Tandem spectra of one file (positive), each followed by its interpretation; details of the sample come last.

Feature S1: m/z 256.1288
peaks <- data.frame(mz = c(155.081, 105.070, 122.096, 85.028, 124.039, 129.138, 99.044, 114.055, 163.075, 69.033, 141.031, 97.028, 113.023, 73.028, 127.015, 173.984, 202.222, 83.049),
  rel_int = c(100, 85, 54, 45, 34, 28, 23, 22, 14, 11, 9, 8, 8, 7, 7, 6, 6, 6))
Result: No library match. Tentative formulas, best first: C11H18N3O4+ (94% of fragment height). Low-mass fragments fit 129.138 C7H17N2+, 73.028 C3H5O2+. Retention 1.7 min.

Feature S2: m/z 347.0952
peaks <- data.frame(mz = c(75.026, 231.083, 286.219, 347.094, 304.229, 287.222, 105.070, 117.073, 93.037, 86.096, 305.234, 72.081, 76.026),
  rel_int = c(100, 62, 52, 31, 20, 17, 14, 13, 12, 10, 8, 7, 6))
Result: Ion formula probably C12H20NaO10+. Another ion of the same compound would help confirm this. Much of the strong signal is not assigned to this ion. Retention 1.7 min.

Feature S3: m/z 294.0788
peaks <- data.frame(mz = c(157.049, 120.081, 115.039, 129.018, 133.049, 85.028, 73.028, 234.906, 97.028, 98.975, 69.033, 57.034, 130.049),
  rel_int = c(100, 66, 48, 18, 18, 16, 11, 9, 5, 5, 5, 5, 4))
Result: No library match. Tentative formulas, best first: C14H16NO4S+ (87% of fragment height). Low-mass fragments fit 73.028 C3H5O2+. Retention 1.7 min.

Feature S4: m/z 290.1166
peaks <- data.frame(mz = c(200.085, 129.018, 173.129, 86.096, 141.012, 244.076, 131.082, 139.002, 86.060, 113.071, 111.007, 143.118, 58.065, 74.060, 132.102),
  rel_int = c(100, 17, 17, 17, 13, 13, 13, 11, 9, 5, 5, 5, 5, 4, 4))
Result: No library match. Tentative formulas, best first: C11H20N3O4S+ (94% of fragment height). Mass differences fit C2H6O to 244.076. Low-mass fragments fit 86.096 C5H12N+, 86.060 C4H8NO+. Retention 1.7 min.

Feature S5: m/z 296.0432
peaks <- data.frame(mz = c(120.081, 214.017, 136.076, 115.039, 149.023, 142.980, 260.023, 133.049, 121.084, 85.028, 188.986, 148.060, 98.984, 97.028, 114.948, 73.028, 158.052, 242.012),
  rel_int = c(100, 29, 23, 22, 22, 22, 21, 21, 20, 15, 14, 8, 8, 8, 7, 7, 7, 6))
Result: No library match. Tentative formulas, best first: C9H14NO8S+ (90% of fragment height). Mass differences fit 2 H2O to 260.023. Low-mass fragments fit 73.028 C3H5O2+. Retention 1.7 min.

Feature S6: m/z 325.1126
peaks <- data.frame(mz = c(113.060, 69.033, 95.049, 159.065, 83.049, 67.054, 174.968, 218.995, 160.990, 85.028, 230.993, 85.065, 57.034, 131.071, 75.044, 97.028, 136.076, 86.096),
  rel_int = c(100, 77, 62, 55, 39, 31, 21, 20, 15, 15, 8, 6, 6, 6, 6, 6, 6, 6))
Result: C12H21O10+; most likely C12H20O10 as [M+H]+. No structure assigned. Retention 1.8 min.
Annotated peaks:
159.065 C7H11O4+
131.071 C6H11O3+
113.060 C6H9O2+
97.028 C5H5O2+
95.049 C6H7O+
85.065 C5H9O+
85.028 C4H5O2+
83.049 C5H7O+
75.044 C3H7O2+
69.033 C4H5O+
67.054 C5H7+
57.034 C3H5O+

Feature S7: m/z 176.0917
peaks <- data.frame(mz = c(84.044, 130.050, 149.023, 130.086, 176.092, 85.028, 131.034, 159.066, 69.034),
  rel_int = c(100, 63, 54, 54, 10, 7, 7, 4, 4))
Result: [M+H]+ of C7H13NO4, probably Poly(gamma-ethyl L-glutamate), CCOC(=O)CCC(N)C(=O)O. Class: Carboxylic acids and derivatives. Retention 1.8 min.
Annotated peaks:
176.092 C7H14NO4+ precursor
159.066 C7H11O4+ loss of NH3
131.034 C5H7O4+ loss of C2H7N
130.086 C6H12NO2+ loss of CH2O2
130.050 C5H8NO3+ loss of C2H6O
85.028 C4H5O2+ loss of C3H9NO2
84.044 C4H6NO+ loss of C3H8O3
69.034 C4H5O+
Possible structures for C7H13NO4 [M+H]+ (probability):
Poly(gamma-ethyl L-glutamate), CCOC(=O)CCC(N)C(=O)O, p=0.74
none of these, p=0.26

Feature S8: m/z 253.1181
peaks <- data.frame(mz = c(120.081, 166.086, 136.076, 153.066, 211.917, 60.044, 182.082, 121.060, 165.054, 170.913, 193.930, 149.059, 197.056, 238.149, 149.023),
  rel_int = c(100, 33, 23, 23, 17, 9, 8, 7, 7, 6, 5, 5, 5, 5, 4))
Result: Likely Ser-phe, NC(CO)C(=O)NC(Cc1ccccc1)C(=O)O or a close isomer (C12H16N2O4, [M+H]+). Class: Carboxylic acids and derivatives. Retention 1.8 min.
Annotated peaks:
197.056 C8H9N2O4+ loss of C4H8
182.082 C9H12NO3+ loss of C3H5NO
166.086 C9H12NO2+ loss of C3H5NO2
165.054 C9H9O3+ loss of C3H8N2O
153.066 C7H9N2O2+
149.059 C9H9O2+
149.023 C8H5O3+
136.076 C8H10NO+
121.060 C3H9N2O3+
120.081 C8H10N+
60.044 C2H6NO+
Possible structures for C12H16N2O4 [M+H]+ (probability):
Ser-phe, NC(CO)C(=O)NC(Cc1ccccc1)C(=O)O, p=0.47
H-Phe-Ser-OH, NC(Cc1ccccc1)C(=O)NC(CO)C(=O)O, p=0.04
none of these, p=0.49

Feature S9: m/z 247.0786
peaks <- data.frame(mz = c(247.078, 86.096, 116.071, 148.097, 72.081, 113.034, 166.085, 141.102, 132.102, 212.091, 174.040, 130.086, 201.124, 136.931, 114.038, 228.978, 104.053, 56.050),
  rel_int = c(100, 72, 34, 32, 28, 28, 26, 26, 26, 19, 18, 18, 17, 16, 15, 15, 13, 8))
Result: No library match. No formula scored well. Low-mass fragments fit 116.071 C5H10NO2+, 72.081 C4H10N+, 56.050 C3H6N+. Retention 1.8 min.

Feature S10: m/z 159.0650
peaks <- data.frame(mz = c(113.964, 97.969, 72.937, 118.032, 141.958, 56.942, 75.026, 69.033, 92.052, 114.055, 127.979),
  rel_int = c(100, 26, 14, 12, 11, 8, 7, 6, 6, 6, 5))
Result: Ion formula C7H11O4+; adduct and structure open. This scan alone may not settle the call. Much of the strong signal is not assigned to this ion. Retention 1.8 min.

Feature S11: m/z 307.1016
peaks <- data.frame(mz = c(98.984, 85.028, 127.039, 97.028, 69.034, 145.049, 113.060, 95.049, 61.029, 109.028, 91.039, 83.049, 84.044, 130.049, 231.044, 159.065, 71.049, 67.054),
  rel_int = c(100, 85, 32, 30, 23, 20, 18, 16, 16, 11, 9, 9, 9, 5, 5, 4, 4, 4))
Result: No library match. No formula scored well. Mass differences fit C6H10O5 to 145.049, C6H12O6 to 127.039. Low-mass fragments fit 61.029 C2H5O2+. Retention 1.8 min.

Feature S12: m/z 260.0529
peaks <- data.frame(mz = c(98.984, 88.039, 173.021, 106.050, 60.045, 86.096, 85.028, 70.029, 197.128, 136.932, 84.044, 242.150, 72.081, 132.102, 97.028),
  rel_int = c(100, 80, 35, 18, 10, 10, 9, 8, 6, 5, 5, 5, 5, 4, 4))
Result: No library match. Tentative formulas, best first: C6H15NO8P+ (82% of fragment height). Low-mass fragments fit 88.039 C3H6NO2+, 70.029 C3H4NO+, 60.045 C2H6NO+. Retention 1.8 min.

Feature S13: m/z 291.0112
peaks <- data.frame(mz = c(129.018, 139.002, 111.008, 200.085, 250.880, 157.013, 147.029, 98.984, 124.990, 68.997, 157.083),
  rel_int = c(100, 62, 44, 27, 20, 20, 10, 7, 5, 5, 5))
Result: C6H12O11P+; most likely C6H11O11P as [M+H]+. No structure assigned. Retention 1.8 min.
Annotated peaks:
157.013 C6H5O5+
147.029 C5H7O5+
129.018 C5H5O4+
111.008 C5H3O3+
98.984 H4O4P+
68.997 C3HO2+

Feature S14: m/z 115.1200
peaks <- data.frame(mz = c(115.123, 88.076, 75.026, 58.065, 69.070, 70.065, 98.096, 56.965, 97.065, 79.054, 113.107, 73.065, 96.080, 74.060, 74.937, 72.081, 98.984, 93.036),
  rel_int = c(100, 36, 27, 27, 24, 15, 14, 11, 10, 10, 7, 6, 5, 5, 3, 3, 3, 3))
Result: Possibly a dimer of the ion at 58.065. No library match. No formula scored well. Retention 1.9 min.

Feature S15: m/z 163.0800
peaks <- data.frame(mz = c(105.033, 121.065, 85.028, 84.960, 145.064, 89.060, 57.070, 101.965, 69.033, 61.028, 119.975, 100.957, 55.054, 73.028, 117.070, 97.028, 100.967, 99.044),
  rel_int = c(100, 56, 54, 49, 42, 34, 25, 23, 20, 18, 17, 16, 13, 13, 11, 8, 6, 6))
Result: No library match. No formula scored well. Low-mass fragments fit 89.060 C4H9O2+, 73.028 C3H5O2+, 61.028 C2H5O2+, 57.070 C4H9+, 55.054 C4H7+. Retention 1.9 min.

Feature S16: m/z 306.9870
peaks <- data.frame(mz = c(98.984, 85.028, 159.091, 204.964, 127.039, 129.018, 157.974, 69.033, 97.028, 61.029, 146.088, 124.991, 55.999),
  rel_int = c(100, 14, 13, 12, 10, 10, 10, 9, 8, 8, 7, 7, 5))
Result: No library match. Tentative formulas, best first: C10H9Cl2N2O5+ (87% of fragment height). Low-mass fragments fit 61.029 C2H5O2+. Retention 1.9 min.

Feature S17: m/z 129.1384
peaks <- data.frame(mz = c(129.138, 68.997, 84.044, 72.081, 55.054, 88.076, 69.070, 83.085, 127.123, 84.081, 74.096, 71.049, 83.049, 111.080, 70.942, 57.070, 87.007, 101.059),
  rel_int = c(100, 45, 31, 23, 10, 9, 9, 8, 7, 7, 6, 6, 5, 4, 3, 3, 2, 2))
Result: Ion formula probably C7H17N2+. Retention 1.9 min.

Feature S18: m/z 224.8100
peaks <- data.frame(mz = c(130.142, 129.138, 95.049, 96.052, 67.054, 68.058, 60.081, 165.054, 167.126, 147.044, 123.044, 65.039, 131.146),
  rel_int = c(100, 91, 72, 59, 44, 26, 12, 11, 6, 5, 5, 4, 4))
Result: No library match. No formula scored well. Retention 1.9 min.

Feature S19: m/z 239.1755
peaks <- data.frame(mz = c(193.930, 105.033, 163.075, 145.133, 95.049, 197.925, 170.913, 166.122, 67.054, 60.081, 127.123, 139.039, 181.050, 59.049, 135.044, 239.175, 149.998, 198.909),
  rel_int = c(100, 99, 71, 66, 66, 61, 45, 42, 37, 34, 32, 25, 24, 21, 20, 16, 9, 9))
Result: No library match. No formula scored well. Low-mass fragments fit 127.123 C7H15N2+, 60.081 C3H10N+, 59.049 C3H7O+. Retention 2.0 min.

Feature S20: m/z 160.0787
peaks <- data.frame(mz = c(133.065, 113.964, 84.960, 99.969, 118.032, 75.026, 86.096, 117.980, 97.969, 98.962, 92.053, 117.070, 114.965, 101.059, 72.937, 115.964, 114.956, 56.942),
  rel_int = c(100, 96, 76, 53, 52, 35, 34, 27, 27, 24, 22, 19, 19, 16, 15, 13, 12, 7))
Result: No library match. No formula scored well. Mass differences fit C3H6 to 118.032. Low-mass fragments fit 86.096 C5H12N+. Retention 2.0 min.

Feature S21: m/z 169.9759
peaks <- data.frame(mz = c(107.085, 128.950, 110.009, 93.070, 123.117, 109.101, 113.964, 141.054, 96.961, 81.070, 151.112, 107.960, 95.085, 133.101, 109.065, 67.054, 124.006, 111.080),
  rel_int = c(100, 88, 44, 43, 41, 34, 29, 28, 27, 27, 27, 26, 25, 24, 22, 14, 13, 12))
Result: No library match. No formula scored well. Retention 2.0 min.

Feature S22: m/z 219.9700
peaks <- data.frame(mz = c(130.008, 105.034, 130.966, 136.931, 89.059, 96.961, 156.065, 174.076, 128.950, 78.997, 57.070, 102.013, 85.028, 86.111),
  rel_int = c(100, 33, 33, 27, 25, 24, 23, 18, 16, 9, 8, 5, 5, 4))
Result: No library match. No formula scored well. Retention 2.0 min.

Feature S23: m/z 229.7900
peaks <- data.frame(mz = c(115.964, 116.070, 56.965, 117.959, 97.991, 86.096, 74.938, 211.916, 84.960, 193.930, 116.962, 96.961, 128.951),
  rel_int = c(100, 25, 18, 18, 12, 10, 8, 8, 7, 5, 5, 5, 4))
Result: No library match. No formula scored well. Retention 2.0 min.

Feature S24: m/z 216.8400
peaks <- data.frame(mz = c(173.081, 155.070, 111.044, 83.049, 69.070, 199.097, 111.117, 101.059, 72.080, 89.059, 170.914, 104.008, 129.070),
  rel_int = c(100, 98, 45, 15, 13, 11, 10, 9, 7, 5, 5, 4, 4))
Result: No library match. No formula scored well. Retention 2.0 min.

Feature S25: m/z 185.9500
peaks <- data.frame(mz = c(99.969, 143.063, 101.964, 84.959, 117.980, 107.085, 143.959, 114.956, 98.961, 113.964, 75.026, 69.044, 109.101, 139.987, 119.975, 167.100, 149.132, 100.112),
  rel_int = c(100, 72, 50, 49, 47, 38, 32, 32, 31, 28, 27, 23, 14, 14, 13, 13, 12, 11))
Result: Reads as inorganic or metal-containing ion. Retention 2.0 min.

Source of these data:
Organisms in the study include: Bacteria, Fungi
Instrument: Q Exactive Plus
Run details: material: surface swab extract (ethanol) of wetted wood coupon; method: reverse phase LC-MS/MS, Q Exactive Plus; extract: ethanol swab extract
Data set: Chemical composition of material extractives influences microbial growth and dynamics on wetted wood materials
